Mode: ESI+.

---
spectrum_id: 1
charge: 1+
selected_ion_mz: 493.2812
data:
  493.2808: 100  # C28H37N4O4+ precursor
  265.0858: 46  # C17H13O3+
  119.0491: 39  # C8H7O+
  120.0569: 36  # C8H8O+•
  155.1178: 34  # C8H15N2O+
  251.0701: 22  # C16H11O3+
  91.0542: 20  # C7H7+
  98.0964: 17  # C6H12N+
  112.1120: 15  # C7H14N+
  100.0757: 13  # C5H10NO+
  84.0808: 12  # C5H10N+
  146.0362: 10  # C9H6O2+•
  229.2022: 8  # C11H25N4O+
  145.0284: 8  # C9H5O2+
  117.0334: 8  # C8H5O+
  113.0709: 7  # C5H9N2O+
  129.1385: 6  # C7H17N2+
  70.0652: 5  # C4H8N+
  212.1758: 5  # C11H22N3O+
  322.1433: 5  # C20H20NO3+
  464.2547: 4  # C27H34N3O4+
  269.0807: 4  # C16H13O4+
Interpretation: C28H37N4O4+; most likely C28H36N4O4 as [M+H]+. No structure assigned. RT 2.3 min.
Possible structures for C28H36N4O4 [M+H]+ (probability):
- O=C1C2c3cc(ccc3OC2c2ccc(O)cc2)C2CC(O)=NCCCN1CCCCNCCCN2 (24%)
- O=C1CC2NCCCNCCCCN(CCCN1)C(=O)C=Cc1ccc(O)c(c1)Oc1ccc2cc1 (20%)
- O=C1CC2NCCCNCCCCN(CCCN1)C(=O)C1c3c(cccc32)OC1c1ccc(O)cc1 (6%)
- O=C1CC2NCCCCNCCCN(CCCN1)C(=O)C1c3cc2ccc3OC1c1ccc(O)cc1 (3%)
- something else (47%)

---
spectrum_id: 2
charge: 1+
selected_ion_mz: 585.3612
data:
  70.0652: 100  # C4H8N+
  387.2238: 37  # C17H31N4O6+
  86.0964: 36  # C5H12N+
  155.0815: 29  # C7H11N2O2+
  72.0808: 17  # C4H10N+
  127.0866: 11  # C6H11N2O+
  268.1656: 8  # C13H22N3O3+
  143.1180: 6  # C7H15N2O+
  229.1549: 5  # C11H21N2O3+
  84.0444: 5  # C4H6NO+
  120.0808: 5  # C8H10N+
  110.0713: 4  # C5H8N3+
  84.0808: 4  # C5H10N+
  116.0706: 4  # C5H10NO2+
  295.1653: 4  # C15H23N2O4+
  323.1601: 3
  215.1388: 3
  98.0600: 3
  129.1022: 3
  122.0601: 3
  272.1602: 2
  251.1388: 2
Interpretation: Best ion formula, uncertain: C27H49N6O8+. RT 2.3 min.

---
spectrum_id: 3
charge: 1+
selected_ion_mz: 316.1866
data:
  70.0652: 100  # C4H8N+
  229.1548: 21  # C11H21N2O3+
  116.0707: 19  # C5H10NO2+
  316.1867: 18  # C14H26N3O5+ precursor
  86.0964: 18  # C5H12N+
  157.0972: 18  # C7H13N2O2+
  185.0922: 14  # C8H13N2O3+
  60.0447: 9  # C2H6NO+
  203.1028: 8  # C8H15N2O4+
  173.1286: 5  # C8H17N2O2+
  72.0808: 4  # C4H10N+
  201.1236: 3
  215.1391: 3
  74.0601: 3
  84.0444: 2
  132.1019: 2
  84.0808: 2
  298.1768: 2
Interpretation: Tentatively Ser-Pro-Ile, CCC(C)C(NC(=O)C1CCCN1C(=O)C(N)CO)C(=O)O or a related isomer (C14H25N3O5, [M+H]+). RT 2.1 min.
Possible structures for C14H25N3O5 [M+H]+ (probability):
- Ser-Pro-Ile, CCC(C)C(NC(=O)C1CCCN1C(=O)C(N)CO)C(=O)O (55%)
- Ser-Pro-Leu, CC(C)CC(NC(=O)C1CCCN1C(=O)C(N)CO)C(=O)O (10%)
- something else (35%)

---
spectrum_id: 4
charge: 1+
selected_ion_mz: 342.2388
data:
  86.0964: 100  # C5H12N+
  70.0652: 78  # C4H8N+
  116.0706: 76  # C5H10NO2+
  229.1548: 31  # C11H21N2O3+
  199.1807: 27  # C11H23N2O+
  227.1755: 17  # C12H23N2O2+
  342.2389: 9  # C17H32N3O4+ precursor
  211.1442: 6  # C11H19N2O2+
  183.1492: 4  # C10H19N2O+
  110.0714: 3
Interpretation: Tentatively Ile-Ile-Pro, CCC(C)C(N)C(=O)NC(C(=O)N1CCCC1C(=O)O)C(C)CC or a related isomer (C17H31N3O4, [M+H]+). Likely class: Carboxylic acids and derivatives. RT 2.3 min.
Possible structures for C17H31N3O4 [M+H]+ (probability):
- Ile-Ile-Pro, CCC(C)C(N)C(=O)NC(C(=O)N1CCCC1C(=O)O)C(C)CC (25%)
- Ile-Leu-Pro, CCC(C)C(N)C(=O)NC(CC(C)C)C(=O)N1CCCC1C(=O)O (8%)
- Leu-Ile-Pro, CCC(C)C(NC(=O)C(N)CC(C)C)C(=O)N1CCCC1C(=O)O (5%)
- Leu-Leu-Pro, CC(C)CC(N)C(=O)NC(CC(C)C)C(=O)N1CCCC1C(=O)O (5%)
- something else (57%)

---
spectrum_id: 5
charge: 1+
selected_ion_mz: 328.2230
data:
  70.0652: 100  # C4H8N+
  215.1391: 40  # C10H19N2O3+
  86.0964: 28  # C5H12N+
  72.0808: 20  # C4H10N+
  116.0706: 18  # C5H10NO2+
  328.2231: 17  # C16H30N3O4+ precursor
  229.1548: 13  # C11H21N2O3+
  211.1441: 8  # C11H19N2O2+
  185.1650: 7  # C10H21N2O+
  183.1493: 6  # C10H19N2O+
  110.0713: 5  # C5H8N3+
  213.1600: 4
  169.1335: 3
  197.1286: 2
  98.0600: 2
Interpretation: Tentatively CCC(C)C(NC(=O)C1CCCN1C(=O)C(N)C(C)C)C(=O)O or a related isomer (C16H29N3O4, [M+H]+). RT 2.2 min.
Possible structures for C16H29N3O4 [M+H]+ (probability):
- Ile-Pro-Val, CCC(C)C(N)C(=O)N1CCCC1C(=O)NC(C(=O)O)C(C)C (28%)
- Leu-Pro-Val, CC(C)CC(N)C(=O)N1CCCC1C(=O)NC(C(=O)O)C(C)C (10%)
- CCC(C)C(NC(=O)C1CCCN1C(=O)C(N)C(C)C)C(=O)O (3%)
- something else (59%)

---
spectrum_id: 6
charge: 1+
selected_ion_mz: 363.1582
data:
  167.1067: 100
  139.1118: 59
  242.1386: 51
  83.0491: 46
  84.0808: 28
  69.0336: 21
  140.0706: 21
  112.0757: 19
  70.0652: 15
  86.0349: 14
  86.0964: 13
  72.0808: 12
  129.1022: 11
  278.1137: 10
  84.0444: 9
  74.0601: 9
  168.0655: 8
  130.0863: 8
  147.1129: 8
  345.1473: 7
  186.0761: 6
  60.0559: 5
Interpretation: Ranked ion formulas (unconfirmed): C15H27N2O6S+ (92% of fragment height). If right, neutral C15H26N2O6S, [M+H]+. If C15H27N2O6S+: assigned ions: 345.1473 C15H25N2O5S+, 242.1386 C12H20NO4+, 186.0761 C8H12NO4+, 168.0655 C8H10NO3+, 167.1067 C10H15O2+, 147.1129 C6H15N2O2+, 140.0706 C7H10NO2+, 139.1118 C9H15O+, 130.0863 C6H12NO2+, 129.1022 C6H13N2O+, 112.0757 C6H10NO+, 86.0964 C5H12N+, 84.0808 C5H10N+, 84.0444 C4H6NO+, 83.0491 C5H7O+, 74.0601 C3H8NO+, 72.0808 C4H10N+, 70.0652 C4H8N+, 69.0336 C4H5O+. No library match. RT 2.2 min.

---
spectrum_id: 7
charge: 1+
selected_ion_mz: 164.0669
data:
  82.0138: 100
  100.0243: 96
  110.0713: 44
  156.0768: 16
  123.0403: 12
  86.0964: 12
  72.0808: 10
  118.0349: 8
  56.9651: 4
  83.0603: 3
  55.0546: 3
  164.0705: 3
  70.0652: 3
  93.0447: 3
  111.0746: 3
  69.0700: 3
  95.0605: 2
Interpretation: Probably not a sample metabolite as such: magnesium adduct ion, MgC6H10N3O+. RT 2.3 min.

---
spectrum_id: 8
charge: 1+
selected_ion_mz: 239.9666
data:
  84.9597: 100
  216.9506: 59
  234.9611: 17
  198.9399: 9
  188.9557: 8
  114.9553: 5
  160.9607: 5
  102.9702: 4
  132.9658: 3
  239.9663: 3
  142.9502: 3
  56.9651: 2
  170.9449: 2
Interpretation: Reads as inorganic or metal-containing ion. RT 2.2 min.

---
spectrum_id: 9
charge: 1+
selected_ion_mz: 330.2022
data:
  70.0652: 100  # C4H8N+
  217.1183: 29  # C9H17N2O4+
  330.2022: 19  # C15H28N3O5+ precursor
  86.0964: 17  # C5H12N+
  229.1547: 13  # C11H21N2O3+
  211.1442: 7  # C11H19N2O2+
  74.0601: 6  # C3H8NO+
  116.0706: 6  # C5H10NO2+
  199.1077: 6  # C9H15N2O3+
  183.1493: 6  # C10H19N2O+
  171.1128: 5  # C8H15N2O2+
  312.1916: 3
Interpretation: Tentatively Ile-Pro-Thr, CCC(C)C(N)C(=O)N1CCCC1C(=O)NC(C(=O)O)C(C)O or a related isomer (C15H27N3O5, [M+H]+). Likely class: Carboxylic acids and derivatives. RT 2.1 min.
Possible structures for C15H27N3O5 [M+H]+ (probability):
- Ile-Pro-Thr, CCC(C)C(N)C(=O)N1CCCC1C(=O)NC(C(=O)O)C(C)O (61%)
- Leu-Pro-Thr, CC(C)CC(N)C(=O)N1CCCC1C(=O)NC(C(=O)O)C(C)O (12%)
- something else (27%)

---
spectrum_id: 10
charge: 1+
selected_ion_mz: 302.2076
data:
  86.0964: 100  # C5H12N+
  143.1179: 71  # C7H15N2O+
  171.1128: 21  # C8H15N2O2+
  75.0553: 12  # C2H7N2O+
  132.1019: 12  # C6H14NO2+
  69.0700: 7  # C5H9+
  70.0652: 6  # C4H8N+
  189.1234: 4
  159.0916: 3
  72.0808: 3
  285.1232: 2
Interpretation: Tentatively Gly-Leu-Ile, CCC(C)C(NC(=O)C(CC(C)C)NC(=O)CN)C(=O)O or a related isomer (C14H27N3O4, [M+H]+). RT 2.3 min.
Possible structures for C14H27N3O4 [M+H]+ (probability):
- Gly-Ile-Ile, CCC(C)C(NC(=O)C(NC(=O)CN)C(C)CC)C(=O)O (17%)
- Gly-Leu-Ile, CCC(C)C(NC(=O)C(CC(C)C)NC(=O)CN)C(=O)O (5%)
- Gly-Ile-Leu, CCC(C)C(NC(=O)CN)C(=O)NC(CC(C)C)C(=O)O (4%)
- something else (74%)

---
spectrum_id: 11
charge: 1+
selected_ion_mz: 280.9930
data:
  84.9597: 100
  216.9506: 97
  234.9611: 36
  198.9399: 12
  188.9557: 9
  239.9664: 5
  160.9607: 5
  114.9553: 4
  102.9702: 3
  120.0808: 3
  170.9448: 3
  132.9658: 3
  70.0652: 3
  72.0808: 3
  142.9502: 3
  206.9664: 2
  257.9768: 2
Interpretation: Reads as inorganic or metal-containing ion. RT 2.2 min.

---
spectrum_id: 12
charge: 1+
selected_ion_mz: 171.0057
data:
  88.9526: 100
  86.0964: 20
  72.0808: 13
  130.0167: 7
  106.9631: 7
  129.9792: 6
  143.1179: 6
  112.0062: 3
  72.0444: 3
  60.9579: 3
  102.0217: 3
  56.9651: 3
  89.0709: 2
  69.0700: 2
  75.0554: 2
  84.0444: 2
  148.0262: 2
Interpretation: Reads as inorganic or metal-containing ion. RT 2.2 min.

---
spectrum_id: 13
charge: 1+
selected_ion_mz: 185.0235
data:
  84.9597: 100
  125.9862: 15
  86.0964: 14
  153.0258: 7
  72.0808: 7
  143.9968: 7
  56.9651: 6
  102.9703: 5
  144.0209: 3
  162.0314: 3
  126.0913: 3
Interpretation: Probably not a sample metabolite as such: calcium adduct ion, CaC5H9N2O3+. RT 2.2 min.

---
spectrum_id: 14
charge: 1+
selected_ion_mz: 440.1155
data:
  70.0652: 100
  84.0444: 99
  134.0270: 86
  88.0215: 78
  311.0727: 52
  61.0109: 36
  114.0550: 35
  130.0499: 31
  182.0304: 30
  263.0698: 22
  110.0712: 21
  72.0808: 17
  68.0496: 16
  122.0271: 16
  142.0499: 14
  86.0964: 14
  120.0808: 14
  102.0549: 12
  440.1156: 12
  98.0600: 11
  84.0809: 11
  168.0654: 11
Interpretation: Losses from the precursor: C5H7NO3 to 311.0727. Low-mass fragments fit 168.0654 C8H10NO3+, 142.0499 C6H8NO3+, 130.0499 C5H8NO3+, 120.0808 C8H10N+, 114.0550 C5H8NO2+, 110.0712 C5H8N3+, 102.0549 C4H8NO2+, 98.0600 C5H8NO+, 86.0964 C5H12N+, 84.0809 C5H10N+, 84.0444 C4H6NO+, 72.0808 C4H10N+, 70.0652 C4H8N+, 68.0496 C4H6N+. Possible markers: 110.0712 (histidine immonium), 84.0444 (glutamate or glutamine fragment), 70.0652 (proline immonium). Ranked ion formulas (unconfirmed): C15H26N3O8S2+ (100% of fragment height); C23H22NO6S+ (91% of fragment height). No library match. RT 2.1 min.

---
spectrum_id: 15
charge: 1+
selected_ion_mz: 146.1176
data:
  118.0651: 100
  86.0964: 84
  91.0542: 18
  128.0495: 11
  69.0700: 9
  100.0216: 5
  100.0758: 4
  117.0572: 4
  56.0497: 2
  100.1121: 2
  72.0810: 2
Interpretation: Ion formula C7H16NO2+; adduct and structure open. RT 2.1 min.

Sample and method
Organism or sample type: Mus musculus
Acquired on: Q Exactive
Material: small intestine contents
Method: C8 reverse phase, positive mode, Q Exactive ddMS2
Treatment: Trypanosoma cruzi infection
Time: 12 days post infection
Project: Mice GIMap Small-Intestine Positive
